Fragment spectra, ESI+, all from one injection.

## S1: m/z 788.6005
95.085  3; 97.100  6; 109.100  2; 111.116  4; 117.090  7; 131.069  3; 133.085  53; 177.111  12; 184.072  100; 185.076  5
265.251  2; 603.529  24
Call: By mass alone: 133.085 C6H13O3+, 117.090 C6H13O2+, 97.100 C7H13+. Commonly read as 133.085 (polyethylene glycol unit), though other structures fit. No formula scored well. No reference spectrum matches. Retention time: 22.3 min.

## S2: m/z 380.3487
95.085  95 <C7H11+>; 97.101  22 <C7H13+>; 109.100  73 <C8H13+>; 111.116  12 <C8H15+>; 121.100  18 <C9H13+>; 123.116  55 <C9H15+>; 135.116  20 <C10H15+>; 137.131  24 <C10H17+>; 141.126  15 <C9H17O+>; 149.131  10 <C11H17+>
151.147  11 <C11H19+>; 153.126  8 <C10H17O+>; 223.204  13 <C15H27O+>; 317.318  11 <C23H41+>; 327.302  10 <C24H39+>; 335.328  11 <C23H43O+>; 345.312  43 <C24H41O+>; 363.323  100 <C24H43O2+>
Call: Likely formula C24H42O2 ([M+NH4]+, ion C24H46NO2+). Retention time: 21.7 min.

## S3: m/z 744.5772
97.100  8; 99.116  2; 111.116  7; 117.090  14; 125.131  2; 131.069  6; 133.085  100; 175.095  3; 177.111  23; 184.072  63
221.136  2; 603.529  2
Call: By mass alone: 133.085 C6H13O3+, 131.069 C6H11O3+, 117.090 C6H13O2+, 111.116 C8H15+, 97.100 C7H13+. Commonly read as 133.085 (polyethylene glycol unit), though other structures fit. No formula scored well. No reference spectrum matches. Retention time: 22.5 min.

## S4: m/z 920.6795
97.101  11 <C7H13+>; 99.117  2; 111.116  5 <C8H15+>; 117.090  21 <C6H13O2+>; 131.069  8 <C6H11O3+>; 133.085  100 <C6H13O3+>; 175.094  4; 177.111  18 <C8H17O4+>; 184.071  3
Call: Likely formula C46H94O16 ([M+NH4]+, ion C46H98NO16+). Retention time: 21.5 min.
Chance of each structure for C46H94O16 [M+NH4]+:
  CCCCCCCCCCCCCCCCOCCOCCOCCOCCOCCOCCOCCOCCOCCOCCOCCOCCOCCOCCOCCO 0.45
  none of these 0.55

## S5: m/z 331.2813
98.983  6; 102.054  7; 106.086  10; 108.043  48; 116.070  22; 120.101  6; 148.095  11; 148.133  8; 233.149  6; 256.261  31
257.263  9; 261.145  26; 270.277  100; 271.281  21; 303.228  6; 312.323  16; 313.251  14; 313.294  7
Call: Ion formula C19H39O4+; adduct and structure open. A better scan would help confirm this. Retention time: 22.2 min.

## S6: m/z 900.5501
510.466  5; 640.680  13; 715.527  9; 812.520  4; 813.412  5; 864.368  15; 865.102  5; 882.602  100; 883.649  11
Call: Ion formula probably C47H83NO13P+. This ion alone may not settle the call. Retention time: 23.5 min.

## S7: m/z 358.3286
87.029  9; 115.094  2; 191.063  5; 266.222  6; 269.230  2; 270.262  6; 272.265  35; 284.215  6; 298.273  100 <C18H36NO2+>; 299.112  3
301.142  4; 302.149  26; 312.284  2; 340.241  26; 341.225  5
Call: Ion formula probably C21H44NO3+. Retention time: 23.3 min.

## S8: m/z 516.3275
97.064  24 <C6H9O+>; 102.127  7; 103.038  9 <C4H7O3+>; 167.069  7 <C9H11O3+>; 270.277  15 <C17H36NO+>; 271.280  12; 313.105  5; 331.114  15 <C18H19O6+>; 341.172  32 <C21H25O4+>; 369.166  17
387.177  100 <C22H27O6+>; 397.234  6 <C25H33O4+>; 411.287  7 <C27H39O3+>; 415.173  5; 425.229  13; 443.239  68 <C26H35O6+>; 479.284  8; 480.288  9
Call: Likely formula C30H42O6 ([M+NH4]+, ion C30H46NO6+). Retention time: 23.3 min.

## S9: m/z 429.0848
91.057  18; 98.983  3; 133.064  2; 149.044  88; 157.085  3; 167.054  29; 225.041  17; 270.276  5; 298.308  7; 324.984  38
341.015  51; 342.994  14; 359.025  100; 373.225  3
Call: Likely siloxane background ion. Retention time: 23.2 min.

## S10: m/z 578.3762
184.015  100 <C9H7KNO+>; 184.906  3; 265.232  3; 548.365  2; 560.403  5; 561.347  2; 569.671  3
Call: Ion formula probably C31H57KNO6+. This ion alone may not settle the call. Retention time: 21.4 min.

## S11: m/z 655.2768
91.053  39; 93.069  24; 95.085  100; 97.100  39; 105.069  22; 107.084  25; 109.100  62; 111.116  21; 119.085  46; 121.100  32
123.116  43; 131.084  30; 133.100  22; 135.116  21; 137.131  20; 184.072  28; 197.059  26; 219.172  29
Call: By mass alone: 137.131 C10H17+, 135.116 C10H15+, 133.100 C10H13+, 131.084 C10H11+, 123.116 C9H15+, 121.100 C9H13+, 119.085 C9H11+, 111.116 C8H15+, 109.100 C8H13+, 107.084 C8H11+, 105.069 C8H9+, 97.100 C7H13+, 95.085 C7H11+, 93.069 C7H9+, 91.053 C7H7+. Commonly read as 91.053 (benzyl or tropylium), though other structures fit. Tentative formulas, best first: C28H47O17+ 0.38. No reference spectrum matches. Retention time: 23.7 min.

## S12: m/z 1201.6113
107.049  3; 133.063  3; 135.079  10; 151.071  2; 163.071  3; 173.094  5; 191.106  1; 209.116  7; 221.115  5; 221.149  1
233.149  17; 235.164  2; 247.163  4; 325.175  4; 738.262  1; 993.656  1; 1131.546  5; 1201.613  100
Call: By mass alone: 135.079 C9H11O+, 107.049 C7H7O+. No formula scored well. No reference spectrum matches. Retention time: 22.9 min.

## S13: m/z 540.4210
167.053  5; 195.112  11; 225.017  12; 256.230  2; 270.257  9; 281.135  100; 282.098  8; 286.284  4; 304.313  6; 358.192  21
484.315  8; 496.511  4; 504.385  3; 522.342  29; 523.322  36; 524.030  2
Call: Ion formula probably C31H58NO6+. Retention time: 22.4 min.

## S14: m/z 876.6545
97.100  7 <C7H13+>; 111.116  5 <C8H15+>; 117.090  17 <C6H13O2+>; 125.131  2; 131.069  6 <C6H11O3+>; 133.085  100 <C6H13O3+>; 135.100  3; 161.116  2; 175.094  3; 177.110  20 <C8H17O4+>
184.072  6
Call: Likely formula C44H90O15 ([M+NH4]+, ion C44H94NO15+). Likely class: Organooxygen compounds. Retention time: 21.7 min.
Chance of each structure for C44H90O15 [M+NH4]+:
  CCCCCCCCCCCCCCCCOCCOCCOCCOCCOCCOCCOCCOCCOCCOCCOCCOCCOCCOCCO 0.48
  none of these 0.52

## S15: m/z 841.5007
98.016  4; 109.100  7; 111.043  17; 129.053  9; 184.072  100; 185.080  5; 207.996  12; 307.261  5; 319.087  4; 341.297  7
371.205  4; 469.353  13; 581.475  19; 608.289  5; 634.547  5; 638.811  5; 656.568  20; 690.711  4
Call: By mass alone: 129.053 C6H9O3+, 111.043 C6H7O2+, 109.100 C8H13+. No formula scored well. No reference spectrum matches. Retention time: 21.4 min.

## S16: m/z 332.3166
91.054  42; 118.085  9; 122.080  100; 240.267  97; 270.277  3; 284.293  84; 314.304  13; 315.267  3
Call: By mass alone: 122.080 C4H12NO3+, 118.085 C5H12NO2+, 91.054 C7H7+. Commonly read as 91.054 (benzyl or tropylium), though other structures fit. No formula scored well. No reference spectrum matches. Retention time: 21.6 min.

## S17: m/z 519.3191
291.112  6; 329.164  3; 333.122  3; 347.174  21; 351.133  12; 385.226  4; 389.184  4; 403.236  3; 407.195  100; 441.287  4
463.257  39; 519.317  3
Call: Losses from the precursor: C4H8 to 463.257. Tentative formulas, best first: C30H48O5P+ 0.48. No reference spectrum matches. Retention time: 23.5 min.

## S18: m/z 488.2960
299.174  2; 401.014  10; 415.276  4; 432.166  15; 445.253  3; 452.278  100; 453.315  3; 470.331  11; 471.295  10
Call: Ion formula probably C28H42NO6+. A better scan would help confirm this. Retention time: 23.0 min.

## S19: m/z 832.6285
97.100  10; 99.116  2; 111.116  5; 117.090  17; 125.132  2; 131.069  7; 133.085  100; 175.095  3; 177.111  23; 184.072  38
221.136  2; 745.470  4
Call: By mass alone: 133.085 C6H13O3+, 131.069 C6H11O3+, 117.090 C6H13O2+, 111.116 C8H15+, 97.100 C7H13+. Commonly read as 133.085 (polyethylene glycol unit), though other structures fit. No formula scored well. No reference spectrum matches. Retention time: 22.0 min.

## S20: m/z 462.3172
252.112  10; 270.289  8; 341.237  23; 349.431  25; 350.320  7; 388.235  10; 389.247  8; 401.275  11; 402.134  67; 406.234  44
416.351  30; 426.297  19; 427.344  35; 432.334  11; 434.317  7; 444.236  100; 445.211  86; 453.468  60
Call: Ion formula probably C27H44NO5+. A better scan would help confirm this. Much of the strong signal is not assigned to this ion. Retention time: 21.5 min.

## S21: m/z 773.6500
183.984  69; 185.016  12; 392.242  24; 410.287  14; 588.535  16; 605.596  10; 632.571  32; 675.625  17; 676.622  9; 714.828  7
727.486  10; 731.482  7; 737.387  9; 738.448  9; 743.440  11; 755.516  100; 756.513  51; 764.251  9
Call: Ion formula C44H90N2O6P+; adduct and structure open. A better scan would help confirm this. Much of the strong signal is not assigned to this ion. Retention time: 23.0 min.

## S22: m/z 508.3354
367.293  100 <C19H44O4P+>; 490.289  11
Call: Ion formula probably C25H51NO7P+. Retention time: 21.5 min.

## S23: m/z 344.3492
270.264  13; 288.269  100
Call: Ion formula probably C21H46NO2+. Much of the strong signal is not assigned to this ion. Retention time: 23.0 min.

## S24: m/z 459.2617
291.076  6 <C15H16O4P+>; 347.138  36 <C19H24O4P+>; 348.142  4; 403.201  100 <C23H32O4P+>; 404.204  14; 459.262  5 <C27H40O4P+ precursor>
Call: Ion formula probably C27H40O4P+. Retention time: 22.6 min.

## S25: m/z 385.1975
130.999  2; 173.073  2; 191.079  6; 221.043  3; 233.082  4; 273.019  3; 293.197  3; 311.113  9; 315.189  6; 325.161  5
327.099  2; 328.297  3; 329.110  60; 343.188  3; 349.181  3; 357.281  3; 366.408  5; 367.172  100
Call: Ion formula C23H29O5+; adduct and structure open. A better scan would help confirm this. Much of the strong signal is not assigned to this ion. Retention time: 22.6 min.

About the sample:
Organism: Homo sapiens
Acquired on: LTQ Orbitrap Velos
Preparation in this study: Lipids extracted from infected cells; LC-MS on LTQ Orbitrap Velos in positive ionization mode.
Material: cells
Method: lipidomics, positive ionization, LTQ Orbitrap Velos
Treatment: icSARS-CoV delta ORF6 mutant infection
Strain: 2B4
Dose: MOI 5
Time: 48 h post-infection
Study: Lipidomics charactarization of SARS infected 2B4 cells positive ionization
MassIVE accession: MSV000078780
